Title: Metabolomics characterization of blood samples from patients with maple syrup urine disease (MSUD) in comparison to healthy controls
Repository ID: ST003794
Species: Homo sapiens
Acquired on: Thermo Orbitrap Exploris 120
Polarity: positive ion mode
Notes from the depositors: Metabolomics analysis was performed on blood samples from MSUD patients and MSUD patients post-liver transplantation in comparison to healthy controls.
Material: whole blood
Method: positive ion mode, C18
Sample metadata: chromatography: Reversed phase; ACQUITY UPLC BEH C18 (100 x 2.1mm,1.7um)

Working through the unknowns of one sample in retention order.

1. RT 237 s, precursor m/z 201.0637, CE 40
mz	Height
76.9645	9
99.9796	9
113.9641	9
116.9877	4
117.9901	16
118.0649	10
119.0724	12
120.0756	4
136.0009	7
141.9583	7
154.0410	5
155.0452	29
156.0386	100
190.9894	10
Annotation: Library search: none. Formula: undetermined. Low-mass fragments fit 155.0452 C6H7N2O3+, 118.0649 C8H8N+.

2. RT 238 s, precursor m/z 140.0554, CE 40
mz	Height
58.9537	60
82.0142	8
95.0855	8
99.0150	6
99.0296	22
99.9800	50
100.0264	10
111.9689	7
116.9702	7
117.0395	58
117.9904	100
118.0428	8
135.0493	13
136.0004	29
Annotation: Reads as magnesium adduct ion (MgC5H10NO2+). (p = 0.67)

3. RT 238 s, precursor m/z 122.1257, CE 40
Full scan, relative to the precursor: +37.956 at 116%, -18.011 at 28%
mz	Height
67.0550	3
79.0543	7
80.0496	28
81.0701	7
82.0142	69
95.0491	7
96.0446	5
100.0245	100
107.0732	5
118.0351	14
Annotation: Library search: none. Formula: undetermined.

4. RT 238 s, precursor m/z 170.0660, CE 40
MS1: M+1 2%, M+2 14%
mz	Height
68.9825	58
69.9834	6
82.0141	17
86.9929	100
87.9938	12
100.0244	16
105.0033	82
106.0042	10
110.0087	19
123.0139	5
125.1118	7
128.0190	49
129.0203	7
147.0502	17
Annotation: Reads as magnesium adduct ion (MgC6H12NO3+). (p = 0.86)

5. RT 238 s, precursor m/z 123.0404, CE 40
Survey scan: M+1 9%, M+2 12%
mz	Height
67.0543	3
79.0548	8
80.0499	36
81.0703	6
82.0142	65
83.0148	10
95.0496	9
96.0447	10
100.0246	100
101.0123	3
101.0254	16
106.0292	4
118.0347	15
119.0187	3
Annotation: Reads as magnesium adduct ion (MgC4H7N2O+). (p = 0.75)

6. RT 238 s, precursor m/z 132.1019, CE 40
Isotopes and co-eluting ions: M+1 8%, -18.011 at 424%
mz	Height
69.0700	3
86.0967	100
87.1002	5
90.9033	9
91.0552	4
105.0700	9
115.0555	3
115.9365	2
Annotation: Likely formula C6H13NO2 ([M+H]+, ion C6H14NO2+). This scan alone may not settle the call. (p = 0.92).
Peak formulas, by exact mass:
  86.0967 C5H12N+
Candidates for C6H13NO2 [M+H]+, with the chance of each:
  2-(propylamino)propanoic acid, CCCNC(C)C(=O)O (9%)
  Leucine, CC(C)CC(N)C(=O)O (8%)
  none of these (83%)

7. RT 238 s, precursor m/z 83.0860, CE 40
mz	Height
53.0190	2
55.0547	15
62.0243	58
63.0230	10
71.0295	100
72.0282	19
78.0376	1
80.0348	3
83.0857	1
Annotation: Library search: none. Formula: undetermined. Low-mass fragments fit 55.0547 C4H7+. The spectrum may be mixed.

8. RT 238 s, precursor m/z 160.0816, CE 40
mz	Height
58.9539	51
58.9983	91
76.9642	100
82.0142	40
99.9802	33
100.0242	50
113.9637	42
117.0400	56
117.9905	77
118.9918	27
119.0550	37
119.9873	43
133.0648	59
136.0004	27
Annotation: Reads as magnesium adduct ion (MgC5H14NO3+). (p = 0.57) The spectrum may be mixed.

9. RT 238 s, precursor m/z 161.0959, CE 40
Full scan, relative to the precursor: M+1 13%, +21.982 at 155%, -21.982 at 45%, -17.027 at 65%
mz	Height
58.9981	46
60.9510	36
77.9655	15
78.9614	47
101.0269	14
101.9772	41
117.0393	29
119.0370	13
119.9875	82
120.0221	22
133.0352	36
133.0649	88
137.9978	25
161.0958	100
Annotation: Tentative composition C11H13O+. Much of the strong signal is not assigned to this ion.

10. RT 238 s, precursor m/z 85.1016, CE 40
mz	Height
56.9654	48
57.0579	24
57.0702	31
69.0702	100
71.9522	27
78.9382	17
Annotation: Tentative composition C6H13+. (p = 0.80) The spectrum may be mixed.
Peak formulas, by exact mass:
  57.0702 C4H9+
  69.0702 C5H9+

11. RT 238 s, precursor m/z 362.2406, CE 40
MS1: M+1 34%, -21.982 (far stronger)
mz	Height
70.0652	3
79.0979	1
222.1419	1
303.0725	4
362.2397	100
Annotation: Composition C18H33N3NaO3+; not identified further. This ion alone may not settle the call.

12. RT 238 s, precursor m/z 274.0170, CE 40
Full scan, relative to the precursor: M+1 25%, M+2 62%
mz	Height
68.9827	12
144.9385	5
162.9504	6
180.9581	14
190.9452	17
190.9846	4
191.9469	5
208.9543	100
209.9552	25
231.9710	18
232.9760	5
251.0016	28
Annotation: Reads as inorganic or metal-containing ion. (p = 0.80)

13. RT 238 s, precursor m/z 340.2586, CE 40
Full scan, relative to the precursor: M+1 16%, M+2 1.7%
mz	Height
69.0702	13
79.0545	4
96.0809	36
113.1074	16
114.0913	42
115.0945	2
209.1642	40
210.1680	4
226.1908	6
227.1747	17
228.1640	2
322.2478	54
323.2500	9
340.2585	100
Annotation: Composition C18H34N3O3+; not identified further. Likely class: Lactams. (p = 0.99).
Peak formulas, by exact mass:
  69.0702 C5H9+
  79.0545 C6H7+
  96.0809 C6H10N+
  113.1074 C6H13N2+
  114.0913 C6H12NO+
  209.1642 C12H21N2O+
  226.1908 C12H24N3O+
  227.1747 C12H23N2O2+
  340.2585 precursor

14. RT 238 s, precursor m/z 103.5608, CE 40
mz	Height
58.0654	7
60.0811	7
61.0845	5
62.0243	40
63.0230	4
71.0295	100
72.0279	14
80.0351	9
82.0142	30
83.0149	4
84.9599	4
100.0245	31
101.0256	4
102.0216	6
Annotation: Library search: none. Formula: undetermined. The spectrum may be mixed.

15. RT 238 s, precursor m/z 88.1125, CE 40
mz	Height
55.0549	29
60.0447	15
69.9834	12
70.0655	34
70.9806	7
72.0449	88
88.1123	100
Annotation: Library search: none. Formula: undetermined. The spectrum may be mixed.

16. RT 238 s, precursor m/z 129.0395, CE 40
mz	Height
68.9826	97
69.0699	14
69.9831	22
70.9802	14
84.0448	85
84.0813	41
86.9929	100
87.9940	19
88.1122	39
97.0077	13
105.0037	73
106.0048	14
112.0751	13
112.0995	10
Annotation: Reads as magnesium adduct ion (MgC4H9O3+). (p = 0.75) The spectrum may be mixed.

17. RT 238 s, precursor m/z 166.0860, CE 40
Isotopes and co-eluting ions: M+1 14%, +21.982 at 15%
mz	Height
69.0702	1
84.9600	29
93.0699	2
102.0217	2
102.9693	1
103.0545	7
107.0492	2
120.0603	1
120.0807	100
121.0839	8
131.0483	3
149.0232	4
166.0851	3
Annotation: Likely Phenylalanine, NC(Cc1ccccc1)C(=O)O (C9H11NO2, [M+H]+). (p = 0.83).
Peak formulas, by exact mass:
  103.0545 C8H7+
  120.0807 C8H10N+ phenylalanine immonium
  166.0851 precursor
Candidates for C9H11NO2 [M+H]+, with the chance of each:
  Phenylalanine, NC(Cc1ccccc1)C(=O)O (83%)
  none of these (17%)

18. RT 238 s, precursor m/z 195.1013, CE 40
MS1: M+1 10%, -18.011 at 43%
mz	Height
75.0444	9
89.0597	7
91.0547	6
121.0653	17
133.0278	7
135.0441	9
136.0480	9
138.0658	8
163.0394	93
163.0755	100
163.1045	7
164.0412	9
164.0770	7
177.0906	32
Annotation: Likely formula C11H14O3 ([M+H]+, ion C11H15O3+). (p = 0.86).
Peak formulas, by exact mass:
  75.0444 C3H7O2+
  91.0547 C7H7+
  121.0653 C8H9O+
  133.0278 C8H5O2+
  135.0441 C8H7O2+
  163.0755 C10H11O2+
  177.0906 C11H13O2+
Candidates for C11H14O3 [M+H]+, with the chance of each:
  3,3-dimethoxy-1-phenylpropan-1-one, COC(CC(=O)c1ccccc1)OC (11%)
  1-[3-(dimethoxymethyl)phenyl]ethanone, COC(OC)c1cccc(C(C)=O)c1 (5%)
  1-[4-(dimethoxymethyl)phenyl]ethanone, COC(OC)c1ccc(C(C)=O)cc1 (3%)
  none of these (81%)

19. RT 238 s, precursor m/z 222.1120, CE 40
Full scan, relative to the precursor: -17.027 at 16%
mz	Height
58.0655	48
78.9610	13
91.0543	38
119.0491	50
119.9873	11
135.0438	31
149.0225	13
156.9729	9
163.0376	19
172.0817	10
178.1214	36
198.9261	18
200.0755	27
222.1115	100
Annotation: Tentative composition C12H16NO3+. This spectrum alone may not be enough to confirm it. (p = 0.84).
Peak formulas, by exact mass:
  58.0655 C3H8N+
  91.0543 C7H7+
  119.0491 C8H7O+
  135.0438 C8H7O2+
  149.0225 C8H5O3+
  222.1115 precursor
Candidates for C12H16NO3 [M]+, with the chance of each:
  C[N+](C)(C)CC(=O)c1ccc(C(=O)O)cc1 (in silico) (10%)
  none of these (90%)

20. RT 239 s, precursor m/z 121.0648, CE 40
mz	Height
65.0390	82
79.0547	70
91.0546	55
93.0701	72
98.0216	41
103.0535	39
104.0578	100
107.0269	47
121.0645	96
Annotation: Composition C8H9O+; not identified further. (p = 0.99) The spectrum may be mixed.
Peak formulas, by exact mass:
  65.0390 C5H5+
  79.0547 C6H7+
  91.0546 C7H7+
  93.0701 C7H9+
  103.0535 C8H7+
  121.0645 precursor

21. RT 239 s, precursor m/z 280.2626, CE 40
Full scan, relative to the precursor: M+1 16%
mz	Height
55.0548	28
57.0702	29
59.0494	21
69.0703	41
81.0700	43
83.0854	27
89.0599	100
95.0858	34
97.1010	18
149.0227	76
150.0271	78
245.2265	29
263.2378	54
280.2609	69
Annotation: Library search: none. Formula: undetermined. Mass differences fit NH3 to 263.2378, H2O + NH3 to 245.2265. Low-mass fragments fit 97.1010 C7H13+, 95.0858 C7H11+, 83.0854 C6H11+, 81.0700 C6H9+, 69.0703 C5H9+, 59.0494 C3H7O+, 57.0702 C4H9+, 55.0548 C4H7+.

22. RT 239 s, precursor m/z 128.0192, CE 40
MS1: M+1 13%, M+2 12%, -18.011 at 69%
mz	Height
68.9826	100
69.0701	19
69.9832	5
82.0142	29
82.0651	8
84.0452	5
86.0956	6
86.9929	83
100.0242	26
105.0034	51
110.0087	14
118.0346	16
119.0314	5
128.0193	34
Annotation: Reads as magnesium adduct ion (MgC3H6NO3+). (p = 0.82)

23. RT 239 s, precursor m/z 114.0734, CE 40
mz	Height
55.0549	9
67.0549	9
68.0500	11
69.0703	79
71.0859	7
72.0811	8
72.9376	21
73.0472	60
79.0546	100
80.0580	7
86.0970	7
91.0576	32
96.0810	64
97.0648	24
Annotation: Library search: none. Formula: undetermined. The spectrum may be mixed.

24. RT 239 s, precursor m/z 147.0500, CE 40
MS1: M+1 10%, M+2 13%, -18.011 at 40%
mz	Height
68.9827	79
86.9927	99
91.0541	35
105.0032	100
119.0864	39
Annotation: Reads as magnesium adduct ion (MgC4H11O4+). (p = 0.61)

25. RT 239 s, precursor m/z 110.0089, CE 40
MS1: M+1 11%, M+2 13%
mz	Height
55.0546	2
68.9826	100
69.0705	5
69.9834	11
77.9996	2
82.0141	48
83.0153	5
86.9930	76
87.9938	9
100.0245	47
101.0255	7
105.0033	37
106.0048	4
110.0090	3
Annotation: Reads as magnesium adduct ion (MgC3H4NO2+). (p = 0.88)

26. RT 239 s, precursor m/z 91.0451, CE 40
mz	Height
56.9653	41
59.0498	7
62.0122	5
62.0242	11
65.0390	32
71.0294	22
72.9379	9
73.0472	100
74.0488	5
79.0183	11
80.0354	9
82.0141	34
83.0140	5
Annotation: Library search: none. Formula: undetermined. The spectrum may be mixed.

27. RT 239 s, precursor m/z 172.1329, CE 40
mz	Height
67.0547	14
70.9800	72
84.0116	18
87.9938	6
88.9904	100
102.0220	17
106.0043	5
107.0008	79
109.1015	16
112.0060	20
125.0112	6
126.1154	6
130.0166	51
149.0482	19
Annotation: Likely formula C9H14O2 ([M+NH4]+, ion C9H18NO2+). Much of the strong signal is not assigned to this ion. The spectrum may be mixed.

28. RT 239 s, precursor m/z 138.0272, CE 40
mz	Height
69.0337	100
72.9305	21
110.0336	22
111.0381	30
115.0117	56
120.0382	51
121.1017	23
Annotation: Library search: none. Formula: undetermined. Mass differences fit CO to 110.0336. Low-mass fragments fit 69.0337 C4H5O+.

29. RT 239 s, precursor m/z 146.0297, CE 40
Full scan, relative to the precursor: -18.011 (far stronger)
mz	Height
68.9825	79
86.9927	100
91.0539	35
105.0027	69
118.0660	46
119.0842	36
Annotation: Reads as magnesium adduct ion (MgC3H8NO4+). (p = 0.61)
